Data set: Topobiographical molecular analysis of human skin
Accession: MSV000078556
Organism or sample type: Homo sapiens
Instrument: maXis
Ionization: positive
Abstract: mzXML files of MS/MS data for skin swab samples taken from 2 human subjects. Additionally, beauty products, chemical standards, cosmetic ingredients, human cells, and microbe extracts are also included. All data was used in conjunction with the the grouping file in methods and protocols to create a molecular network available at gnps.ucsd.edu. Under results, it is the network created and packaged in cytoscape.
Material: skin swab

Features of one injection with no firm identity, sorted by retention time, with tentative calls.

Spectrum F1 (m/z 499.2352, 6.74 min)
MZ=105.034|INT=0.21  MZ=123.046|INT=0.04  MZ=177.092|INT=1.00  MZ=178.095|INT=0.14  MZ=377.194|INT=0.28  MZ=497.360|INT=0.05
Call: Ion formula probably C28H35O8+.

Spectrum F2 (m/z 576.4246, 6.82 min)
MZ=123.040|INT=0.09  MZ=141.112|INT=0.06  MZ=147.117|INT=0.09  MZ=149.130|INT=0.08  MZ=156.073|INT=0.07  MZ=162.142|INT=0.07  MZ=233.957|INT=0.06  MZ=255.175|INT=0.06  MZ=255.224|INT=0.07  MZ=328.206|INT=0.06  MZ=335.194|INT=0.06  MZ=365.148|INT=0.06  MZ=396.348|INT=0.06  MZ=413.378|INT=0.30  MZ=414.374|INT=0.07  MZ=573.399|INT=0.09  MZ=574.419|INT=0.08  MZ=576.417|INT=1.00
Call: Mass differences fit C6H10O5 to 414.374. Ion formula probably C34H58NO6+.

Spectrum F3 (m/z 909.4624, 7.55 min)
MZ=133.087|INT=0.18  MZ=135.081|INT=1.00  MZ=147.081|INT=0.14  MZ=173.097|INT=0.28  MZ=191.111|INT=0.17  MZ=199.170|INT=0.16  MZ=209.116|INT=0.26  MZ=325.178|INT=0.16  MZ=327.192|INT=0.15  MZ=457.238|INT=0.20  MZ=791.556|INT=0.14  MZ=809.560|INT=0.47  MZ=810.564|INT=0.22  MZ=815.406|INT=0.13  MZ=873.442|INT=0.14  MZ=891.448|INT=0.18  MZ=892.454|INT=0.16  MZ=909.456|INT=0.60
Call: Mass differences fit H2O to 891.448, 2 H2O to 873.442. Ion formula probably C57H65O10+.
Chance of each structure for C57H64O10 [M+H]+: CC(C)(c1ccc(OCC(O)COc2ccc(C(C)(C)c3ccc(OCC4CO4)cc3)cc2)cc1)c1ccc(OCC(O)COc2ccc(C(C)(C)c3ccc(OCC4CO4)cc3)cc2)cc1: 0.38 | other: 0.62
